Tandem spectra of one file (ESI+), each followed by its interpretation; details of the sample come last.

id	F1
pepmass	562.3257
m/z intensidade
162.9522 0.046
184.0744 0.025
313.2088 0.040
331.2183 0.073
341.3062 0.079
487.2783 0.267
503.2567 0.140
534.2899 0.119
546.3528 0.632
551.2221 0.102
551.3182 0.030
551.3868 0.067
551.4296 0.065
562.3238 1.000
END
Best ion formula, uncertain: C26H54KNO7P+. The call may need more than this one scan. Eluted at 2.3 min.

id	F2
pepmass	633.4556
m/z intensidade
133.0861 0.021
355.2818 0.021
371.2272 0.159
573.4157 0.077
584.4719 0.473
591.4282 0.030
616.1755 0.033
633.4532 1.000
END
Best ion formula, uncertain: C32H66NaO10+. Another ion of the same compound would help confirm this. Eluted at 2.3 min.

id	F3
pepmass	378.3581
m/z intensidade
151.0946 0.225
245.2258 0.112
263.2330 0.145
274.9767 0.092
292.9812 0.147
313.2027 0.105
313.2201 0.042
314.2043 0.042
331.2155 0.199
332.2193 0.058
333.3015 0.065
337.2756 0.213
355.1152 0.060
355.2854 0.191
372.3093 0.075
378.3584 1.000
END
Precursor loses C2H7N to 333.3015. Best ion formula, uncertain: C21H48NO4+. A better scan would help confirm this. Eluted at 2.3 min.

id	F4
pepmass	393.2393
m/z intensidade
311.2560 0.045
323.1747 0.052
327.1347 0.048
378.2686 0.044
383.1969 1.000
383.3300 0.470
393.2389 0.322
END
Ion formula C21H38KO4+; adduct and structure open. Another ion of the same compound would help confirm this. Much of the strong signal is not assigned to this ion. Eluted at 2.3 min.

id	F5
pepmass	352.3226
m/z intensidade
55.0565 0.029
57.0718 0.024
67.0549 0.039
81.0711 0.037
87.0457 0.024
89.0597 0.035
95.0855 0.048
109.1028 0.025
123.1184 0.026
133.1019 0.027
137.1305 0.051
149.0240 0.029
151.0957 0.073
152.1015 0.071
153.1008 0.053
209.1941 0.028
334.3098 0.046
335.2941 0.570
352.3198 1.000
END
Main product ions: 335.2941 C22H39O2+, 95.0855 C7H11+. Best ion formula, uncertain: C22H42NO2+. (p = 0.56). Eluted at 2.4 min.

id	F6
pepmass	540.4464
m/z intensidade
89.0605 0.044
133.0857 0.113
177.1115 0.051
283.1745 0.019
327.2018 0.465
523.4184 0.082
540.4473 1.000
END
Precursor loses NH3 to 523.4184. Likely formula C28H58O8 ([M+NH4]+, ion C28H62NO8+). (p = 0.87). Eluted at 2.4 min.
Structure candidates for C28H58O8 [M+NH4]+, most likely first: CCCCCCCCCCCCCCOCCOCCOCCOCCOCCOCCOCCO (0.26) | CCCCCCCCCCCCC(C)OCCOCCOCCOCCOCCOCCOCCO (in silico) (0.06) | something else (0.68)

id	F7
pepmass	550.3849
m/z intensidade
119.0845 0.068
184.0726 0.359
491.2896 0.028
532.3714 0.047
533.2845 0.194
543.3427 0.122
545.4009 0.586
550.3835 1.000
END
Peaks explained: 184.0726 C5H15NO4P+, 119.0845 C9H11+. Best ion formula, uncertain: C28H57NO7P+. Eluted at 2.4 min.

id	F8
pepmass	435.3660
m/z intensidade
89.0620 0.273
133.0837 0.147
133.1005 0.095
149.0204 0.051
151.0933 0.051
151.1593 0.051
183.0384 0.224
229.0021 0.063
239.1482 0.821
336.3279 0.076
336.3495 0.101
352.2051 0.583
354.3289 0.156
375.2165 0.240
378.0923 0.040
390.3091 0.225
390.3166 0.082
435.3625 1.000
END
Precursor loses C2H7N to 390.3091. Fragments with one fitting formula: 133.1005 C10H13+. Eluted at 2.5 min.

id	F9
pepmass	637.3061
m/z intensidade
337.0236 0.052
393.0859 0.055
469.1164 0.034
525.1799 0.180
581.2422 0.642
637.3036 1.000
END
Precursor loses C4H8 to 581.2422. Best ion formula, uncertain: C33H51O8P2+. Another ion of the same compound would help confirm this. (p = 0.76). Eluted at 2.6 min.

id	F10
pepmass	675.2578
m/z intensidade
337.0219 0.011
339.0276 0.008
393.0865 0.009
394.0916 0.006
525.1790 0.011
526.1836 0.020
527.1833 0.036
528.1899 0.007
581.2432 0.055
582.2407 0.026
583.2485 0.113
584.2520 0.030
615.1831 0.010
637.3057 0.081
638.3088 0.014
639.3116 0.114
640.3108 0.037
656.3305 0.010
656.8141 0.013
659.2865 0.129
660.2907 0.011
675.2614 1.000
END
Best ion formula, uncertain: C33H50KO8P2+. Eluted at 2.6 min.

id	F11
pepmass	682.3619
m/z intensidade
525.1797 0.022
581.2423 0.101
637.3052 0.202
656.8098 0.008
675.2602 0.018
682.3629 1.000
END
Precursor loses C2H7N to 637.3052. Formula candidates: C31H56NO15+ (score 0.15, explains 75%). Eluted at 2.6 min.

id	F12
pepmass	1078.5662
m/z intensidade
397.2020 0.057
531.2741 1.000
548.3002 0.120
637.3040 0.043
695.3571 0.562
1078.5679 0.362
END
Best ion formula, uncertain: C66H80NO12+. Another ion of the same compound would help confirm this. Much of the strong signal is not assigned to this ion. Eluted at 2.6 min.

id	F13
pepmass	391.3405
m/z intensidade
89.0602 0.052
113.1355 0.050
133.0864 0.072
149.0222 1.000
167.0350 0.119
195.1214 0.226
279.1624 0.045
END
Best ion formula, uncertain: C22H47O5+. A better scan would help confirm this. Eluted at 2.7 min.

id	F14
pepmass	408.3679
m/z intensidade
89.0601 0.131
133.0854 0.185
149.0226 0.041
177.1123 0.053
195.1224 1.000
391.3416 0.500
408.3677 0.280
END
Precursor loses NH3 to 391.3416. [M+NH4]+ of C22H46O5; a weak lead is 2-[2-[2-(2-tetradecoxyethoxy)ethoxy]ethoxy]ethanol, CCCCCCCCCCCCCCOCCOCCOCCOCCO or something close to it. Likely class: Organooxygen compounds. (p = 0.51). Eluted at 2.7 min.
Structure candidates for C22H46O5 [M+NH4]+, most likely first: 2-[2-[2-(2-tetradecoxyethoxy)ethoxy]ethoxy]ethanol, CCCCCCCCCCCCCCOCCOCCOCCOCCO (0.51) | something else (0.49)

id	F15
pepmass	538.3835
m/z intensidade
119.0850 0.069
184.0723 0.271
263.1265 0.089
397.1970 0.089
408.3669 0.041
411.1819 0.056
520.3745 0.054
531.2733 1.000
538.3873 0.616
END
Ion formula C27H57NO7P+; adduct and structure open. Much of the strong signal is not assigned to this ion. Eluted at 2.7 min.

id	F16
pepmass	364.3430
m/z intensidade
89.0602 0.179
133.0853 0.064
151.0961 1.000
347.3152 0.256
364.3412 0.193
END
Precursor loses NH3 to 347.3152. Likely 2-[2-(2-tetradecoxyethoxy)ethoxy]ethanol, CCCCCCCCCCCCCCOCCOCCOCCO or a close isomer (C20H42O4, [M+NH4]+). Likely class: Organooxygen compounds. (p = 0.72). Eluted at 2.8 min.
Structure candidates for C20H42O4 [M+NH4]+, most likely first: 2-[2-(2-tetradecoxyethoxy)ethoxy]ethanol, CCCCCCCCCCCCCCOCCOCCOCCO (0.72) | something else (0.28)

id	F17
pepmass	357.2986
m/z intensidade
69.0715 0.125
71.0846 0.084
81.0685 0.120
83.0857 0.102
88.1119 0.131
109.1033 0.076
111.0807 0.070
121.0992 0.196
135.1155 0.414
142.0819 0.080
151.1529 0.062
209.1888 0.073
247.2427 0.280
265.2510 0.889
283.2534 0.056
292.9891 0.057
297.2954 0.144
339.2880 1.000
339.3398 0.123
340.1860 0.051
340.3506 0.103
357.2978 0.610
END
Precursor loses H2O to 339.2880. Likely formula C21H40O4 ([M+H]+, ion C21H41O4+). A better scan would help confirm this. (p = 0.73). Eluted at 2.9 min.

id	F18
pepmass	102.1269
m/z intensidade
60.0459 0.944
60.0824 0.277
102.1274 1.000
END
Best ion formula, uncertain: C6H16N+. Eluted at 3.0 min.

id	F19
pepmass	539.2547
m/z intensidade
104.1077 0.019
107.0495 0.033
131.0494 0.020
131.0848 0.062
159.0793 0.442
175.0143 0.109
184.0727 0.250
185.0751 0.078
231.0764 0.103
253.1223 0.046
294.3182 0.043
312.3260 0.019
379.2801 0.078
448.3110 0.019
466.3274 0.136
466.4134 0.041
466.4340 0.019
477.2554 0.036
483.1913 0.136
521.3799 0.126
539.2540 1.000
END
Precursor loses C4H8 to 483.1913. Fragments with one fitting formula: 131.0848 C10H11+, 107.0495 C7H7O+. Eluted at 3.0 min.

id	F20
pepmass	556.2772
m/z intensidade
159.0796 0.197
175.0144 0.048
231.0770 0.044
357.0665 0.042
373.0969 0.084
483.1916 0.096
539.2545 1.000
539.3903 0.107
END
Formula candidates: C31H37F3N3O3+ (score 0.13, explains 77%); C33H38N3O5+ (score 0.10, explains 77%). Eluted at 3.0 min.

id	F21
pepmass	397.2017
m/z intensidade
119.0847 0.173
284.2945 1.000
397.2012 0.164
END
Best ion formula, uncertain: C24H29O5+. A better scan would help confirm this. Much of the strong signal is not assigned to this ion. Eluted at 3.0 min.

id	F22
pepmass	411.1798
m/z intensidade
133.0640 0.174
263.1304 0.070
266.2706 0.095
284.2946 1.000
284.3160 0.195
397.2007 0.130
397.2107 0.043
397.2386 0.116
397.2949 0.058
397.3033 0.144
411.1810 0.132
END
Best ion formula, uncertain: C24H27O6+. A better scan would help confirm this. Much of the strong signal is not assigned to this ion. Eluted at 3.0 min.

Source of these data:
Organism: Mus musculus
Time: 10 months
Treatment: maternal control diet, no BPA
Material: plasma
Dataset: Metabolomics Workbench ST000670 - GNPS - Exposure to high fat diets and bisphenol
